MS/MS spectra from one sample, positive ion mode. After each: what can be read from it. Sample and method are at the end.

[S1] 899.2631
417.1374	12	C16H26NaO11+
418.1405	2
458.1189	3
461.1273	100
462.1310	19
463.1324	4
Interpretation: Likely formula C17H26O13 ([2M+Na]+, ion C34H52NaO26+). This ion alone may not settle the call. RT 2.7 min.

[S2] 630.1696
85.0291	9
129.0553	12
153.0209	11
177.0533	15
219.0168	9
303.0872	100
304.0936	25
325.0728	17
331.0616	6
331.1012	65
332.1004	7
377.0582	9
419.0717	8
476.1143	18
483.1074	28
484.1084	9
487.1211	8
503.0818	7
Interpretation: By mass alone: 129.0553 C6H9O3+, 85.0291 C4H5O2+. Formula: undetermined. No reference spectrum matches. RT 4.2 min.

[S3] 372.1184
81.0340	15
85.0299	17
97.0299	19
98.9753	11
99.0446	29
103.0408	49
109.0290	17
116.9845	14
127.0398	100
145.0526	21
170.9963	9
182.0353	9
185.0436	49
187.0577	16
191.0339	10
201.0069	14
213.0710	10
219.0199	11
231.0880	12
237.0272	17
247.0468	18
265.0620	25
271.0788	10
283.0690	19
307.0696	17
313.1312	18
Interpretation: By mass alone: 127.0398 C6H7O3+, 109.0290 C6H5O2+, 99.0446 C5H7O2+, 81.0340 C5H5O+. Formula: undetermined. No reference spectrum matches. RT 0.9 min.

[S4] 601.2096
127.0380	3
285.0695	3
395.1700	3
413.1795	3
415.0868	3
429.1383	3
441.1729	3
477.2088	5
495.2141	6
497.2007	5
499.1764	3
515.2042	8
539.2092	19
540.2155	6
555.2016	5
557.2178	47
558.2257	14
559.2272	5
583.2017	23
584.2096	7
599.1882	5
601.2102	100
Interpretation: Mass differences fit H2O to 583.2017. Formula candidates: C35H29N4O6+ 0.24. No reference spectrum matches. RT 3.6 min.

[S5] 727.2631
365.1055	22	C12H22NaO11+
375.1266	100	C14H24NaO10+
376.1284	16
377.1266	4
385.1484	5
Interpretation: Likely formula C14H24O10 ([2M+Na]+, ion C28H48NaO20+). This ion alone may not settle the call. RT 0.9 min.

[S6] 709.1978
115.0399	4	C5H7O3+
127.0416	5
145.0472	2
175.0624	7
271.0591	14
272.0680	3
273.0746	2
283.0607	6	C16H11O5+
295.0617	9	C17H11O5+
296.0663	2
313.0724	44	C17H13O6+
314.0742	11
337.0723	15	C19H13O6+
338.0709	3
343.0808	3
355.0793	4
367.0833	3
379.0811	5	C21H15O7+
397.0947	20	C21H17O8+
398.0965	5
415.1028	36	C21H19O9+
416.1020	6
433.1139	100	C21H21O10+
434.1180	25
435.1292	3
589.1537	5	C28H29O14+
709.1966	12	C32H37O18+ precursor
Interpretation: Tentative composition C32H37O18+. RT 4.0 min.

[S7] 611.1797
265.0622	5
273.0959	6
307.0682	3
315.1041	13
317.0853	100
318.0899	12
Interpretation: Formula candidates: C22H36NaO18+ 0.12. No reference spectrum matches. RT 0.6 min.

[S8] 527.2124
93.0712	33
95.0868	9	C7H11+
97.0299	11
105.0709	25	C8H9+
107.0862	87	C8H11+
108.0902	11
109.0304	10
115.0406	17
119.0860	16	C9H11+
121.0652	11	C8H9O+
121.1018	9	C9H13+
133.1012	38	C10H13+
135.1170	71	C10H15+
136.1205	13
137.0609	10	C8H9O2+
145.1018	18	C11H13+
147.1165	9	C11H15+
155.0863	9	C12H11+
157.1031	11
159.1172	12	C12H15+
161.0966	15	C11H13O+
163.1118	35	C11H15O+
197.1316	15
201.0407	10	C8H9O6+
201.1277	21	C14H17O+
205.1231	11	C13H17O2+
215.1435	35	C15H19O+
219.1384	15	C14H19O2+
225.1274	16	C16H17O+
233.1540	10	C15H21O2+
243.1383	100	C16H19O2+
244.1427	19
261.1497	73	C16H21O3+
262.1519	13
347.1497	20	C19H23O6+
365.1576	18
Interpretation: Tentative composition C25H35O12+. RT 4.6 min.

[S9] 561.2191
85.0289	8	C4H5O2+
93.0714	16
94.0737	2
97.0296	7	C5H5O2+
99.0445	4
103.0399	10	C4H7O3+
109.0287	24	C6H5O2+
123.1174	11	C9H15+
127.0395	100	C6H7O3+
128.0416	6
133.1030	4
135.1181	2
145.0502	20	C6H9O4+
147.0289	6	C5H7O5+
151.1118	3
159.0297	3
163.0613	3
169.0491	4	C8H9O4+
187.0602	7	C8H11O5+
211.0635	3
213.0391	13	C9H9O6+
229.0721	4
231.0505	23	C9H11O7+
249.0589	2
253.0729	5	C12H13O6+
259.1324	2
271.0782	2
273.0613	11	C11H13O8+
291.0722	7	C11H15O9+
321.0641	3
339.0709	6	C15H15O9+
340.0713	3
357.0799	6
375.0935	11	C15H19O11+
393.1005	5
Interpretation: Likely formula C25H36O14 ([M+H]+, ion C25H37O14+). RT 3.6 min.

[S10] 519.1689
127.0371	1
185.0449	2	C8H9O5+
213.0758	1
269.0655	2
283.0755	1
295.1156	3	C13H20NaO6+
296.1205	1
311.0710	1
313.1259	5	C13H22NaO7+
314.1289	1
315.0988	1
339.1060	1
349.0782	1
355.1387	1
357.1153	7	C14H22NaO9+
358.1203	1
375.1263	12	C14H24NaO10+
376.1270	1
377.1342	1
395.1698	11	C18H28NaO8+
396.1758	2
397.1472	4	C17H26NaO9+
417.1361	2	C16H26NaO11+
439.1603	1	C19H28NaO10+ (loss of CH4O4)
457.1678	32	C19H30NaO11+ (loss of CH2O3)
458.1733	8
459.1472	7	C18H28NaO12+ (loss of C2H4O2)
460.1551	1
473.1170	1
501.1586	5	C20H30NaO13+ (loss of H2O)
502.1602	1
517.2234	1
519.1692	100	C20H32NaO14+ precursor
Interpretation: Likely formula C20H32O14 ([M+Na]+, ion C20H32NaO14+). RT 3.3 min.

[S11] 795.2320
127.0384	3	C6H7O3+
129.0564	1
145.0490	2
271.0780	1
303.0874	8	C16H15O6+
304.0885	2
305.0976	1	C23H13O+
331.1008	2	C12H20NaO9+
347.0758	13
348.0822	3	C15H17NaO8+•
409.1845	1	C19H30NaO8+
465.1357	1	C20H26NaO11+
483.1052	1
487.1226	13
488.1240	3
503.0850	1
633.1829	8
634.1769	2
667.1506	1
793.2174	1
795.2320	100	C34H44NaO20+ precursor
Interpretation: Tentative composition C34H44NaO20+. RT 3.7 min.

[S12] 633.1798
105.0696	5	C8H9+
145.0500	6	C6H9O4+
177.0556	6	C10H9O3+
325.0632	7
331.0970	12
483.1124	5
633.1786	100	C28H34NaO15+ precursor
Interpretation: [M+Na]+ of C28H34O15; probably Hesperidin, COc1ccc(C2CC(=O)c3c(O)cc(OC4OC(COC5OC(C)C(O)C(O)C5O)C(O)C(O)C4O)cc3O2)cc1O or a near isomer. RT 4.7 min.
Ranked candidates for C28H34O15 [M+Na]+: Hesperidin, COc1ccc(C2CC(=O)c3c(O)cc(OC4OC(COC5OC(C)C(O)C(O)C5O)C(O)C(O)C4O)cc3O2)cc1O 0.48; COc1cc(O)cc(C2CC(=O)c3c(O)cc(OC4OC(CO)C(O)C(O)C4OC4OC(C)C(O)C(O)C4O)cc3O2)c1 0.05; COc1ccc(C2CC(=O)c3c(O)cc(OC4OCC(O)(COC5OC(C)C(O)C(O)C5O)C(O)C4O)cc3O2)cc1O 0.04; Neohesperidin, COc1ccc(C2CC(=O)c3c(O)cc(OC4OC(CO)C(O)C(O)C4OC4OC(C)C(O)C(O)C4O)cc3O2)cc1O 0.03; COc1ccc(C2CC(=O)c3c(O)cc(OC4OC(C(O)C5OC(C)C(O)C(O)C5O)C(O)C(O)C4O)cc3O2)cc1O 0.03; not listed 0.37

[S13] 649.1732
331.1028	16
332.1013	4	C19H17NaO4+•
341.0632	10	C16H14NaO7+
483.1126	5
527.1229	3	C26H23O12+
649.1746	100	C28H34NaO16+ precursor
Interpretation: Likely formula C28H34O16 ([M+Na]+, ion C28H34NaO16+). RT 3.4 min.

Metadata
Source given for the study: food metagenome
Mass spectrometer: maXis
Run details: extract: ethanol-water (19:1); material: Orange_raw; food category: food_source_plant; method: C18 reverse phase UHPLC, ESI positive, Bruker maXis impact HD; setting: solid material, frozen
Study: GFOP - Food - Beverage - Data set 1
Repository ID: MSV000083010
